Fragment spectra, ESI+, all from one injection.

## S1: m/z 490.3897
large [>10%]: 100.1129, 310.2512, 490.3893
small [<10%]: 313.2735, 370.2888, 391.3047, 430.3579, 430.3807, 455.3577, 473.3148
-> Ion formula probably C30H52NO4+. (p = 0.66). Eluted at 188 s.
Assigned peaks: 100.1129 C6H14N+; 313.2735 C19H37O3+; 370.2888 C25H38O2+•; 490.3893 C30H52NO4+ precursor

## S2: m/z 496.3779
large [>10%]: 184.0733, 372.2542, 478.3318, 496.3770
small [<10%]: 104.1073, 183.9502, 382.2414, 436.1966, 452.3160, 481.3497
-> [M+H]+ of C25H54NO6P; probably 1-O-hexadecyl-2-C-methyl-3-phosphatidylcholine, CCCCCCCCCCCCCCCCOCC(C)(O)COP(=O)([O-])OCC[N+](C)(C)C or a near isomer. Class: Glycerophospholipids. (p = 0.73). Eluted at 188 s.
Ranked candidates for C25H54NO6P [M+H]+: 1-O-hexadecyl-2-C-methyl-3-phosphatidylcholine, CCCCCCCCCCCCCCCCOCC(C)(O)COP(=O)([O-])OCC[N+](C)(C)C: 0.31; 1-O-Hexadecyl-2-O-methyl-rac-glycero-3-phosphocholine, CCCCCCCCCCCCCCCCOCC(COP(=O)([O-])OCC[N+](C)(C)C)OC: 0.04; none of these: 0.65
Assigned peaks: 104.1073 C5H14NO+; 184.0733 C5H15NO4P+; 372.2542 C16H39NO6P+; 452.3160 C22H47NO6P+ (loss of C3H8); 496.3770 C25H55NO6P+ precursor

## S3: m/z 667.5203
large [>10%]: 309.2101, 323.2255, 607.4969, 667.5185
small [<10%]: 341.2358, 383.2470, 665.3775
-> Precursor loses C2H4O2 to 607.4969. Candidate ion formulas, none certain: C36H77O6P2+ (score 0.25, explains 95%). Eluted at 188 s.

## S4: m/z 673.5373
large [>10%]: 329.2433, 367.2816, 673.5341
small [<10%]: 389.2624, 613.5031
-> Candidate ion formulas, none certain: C37H73N2O8+ (score 0.23, explains 94%). Eluted at 188 s.

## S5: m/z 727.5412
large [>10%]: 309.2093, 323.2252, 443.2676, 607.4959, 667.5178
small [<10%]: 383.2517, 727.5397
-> Precursor loses C2H4O2 to 667.5178. Candidate ion formulas, none certain: C38H81O8P2+ (score 0.14, explains 100%); C40H76N2O7P+ (score 0.13, explains 100%). Eluted at 188 s.

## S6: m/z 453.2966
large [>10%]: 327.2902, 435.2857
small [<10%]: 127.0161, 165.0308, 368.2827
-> C22H46O7P+; most likely C22H45O7P as [M+H]+. No structure assigned. (p = 0.84). Eluted at 190 s.
Ranked candidates for C22H45O7P [M+H]+: CCCCCCCCCCCCCCCCC(=O)OCC(O)COP(=O)(OC)OC (in silico): 0.15; none of these: 0.85
Assigned peaks: 165.0308 C5H10O4P+; 327.2902 C20H39O3+; 435.2857 C22H44O6P+ (loss of H2O)

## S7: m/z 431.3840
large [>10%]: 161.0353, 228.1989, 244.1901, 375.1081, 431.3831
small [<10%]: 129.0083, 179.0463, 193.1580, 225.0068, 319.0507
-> No confident match or formula. Eluted at 197 s.

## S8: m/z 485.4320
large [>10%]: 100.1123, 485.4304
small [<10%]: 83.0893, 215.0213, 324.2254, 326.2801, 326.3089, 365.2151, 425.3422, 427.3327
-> Fragments with one fitting formula: 100.1123 C6H14N+. Candidate ion formulas, none certain: C28H57N2O4+ (score 0.28, explains 43%). Eluted at 197 s.

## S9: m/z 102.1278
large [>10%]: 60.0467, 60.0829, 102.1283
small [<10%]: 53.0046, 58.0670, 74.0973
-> Ion formula probably C6H16N+. Eluted at 199 s.

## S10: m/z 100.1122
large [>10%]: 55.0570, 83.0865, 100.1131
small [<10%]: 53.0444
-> The ion is C6H14N+. Eluted at 202 s.

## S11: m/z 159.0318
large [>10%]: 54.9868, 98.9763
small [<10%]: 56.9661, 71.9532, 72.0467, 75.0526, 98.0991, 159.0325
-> Likely inorganic or metal-containing ion. (p = 0.80). Eluted at 202 s.

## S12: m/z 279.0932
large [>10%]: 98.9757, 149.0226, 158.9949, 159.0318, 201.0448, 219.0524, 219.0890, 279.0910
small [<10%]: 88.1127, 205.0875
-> Likely metal adduct ion. (p = 0.62). Eluted at 202 s.

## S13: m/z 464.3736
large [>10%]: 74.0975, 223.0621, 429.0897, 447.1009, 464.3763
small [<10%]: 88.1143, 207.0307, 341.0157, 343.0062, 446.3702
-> Likely siloxane background ion. (p = 0.95). Eluted at 203 s.

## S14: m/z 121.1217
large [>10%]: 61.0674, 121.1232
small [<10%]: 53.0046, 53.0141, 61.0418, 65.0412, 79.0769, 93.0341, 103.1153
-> Ion formula probably C6H17O2+. Some main peaks are unassigned, so the spectrum may be mixed. Eluted at 204 s.

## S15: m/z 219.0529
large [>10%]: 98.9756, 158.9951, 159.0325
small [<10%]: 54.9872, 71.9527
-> Likely metal adduct ion. (p = 0.60). Eluted at 204 s.

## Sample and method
Organism: Rattus norvegicus
Treatment: untrained control
Time: 14 week of age
Sex: Male
Material: plasma
Method: RP LC-QTOF
Strain: low capacity runner (LCR)
Project: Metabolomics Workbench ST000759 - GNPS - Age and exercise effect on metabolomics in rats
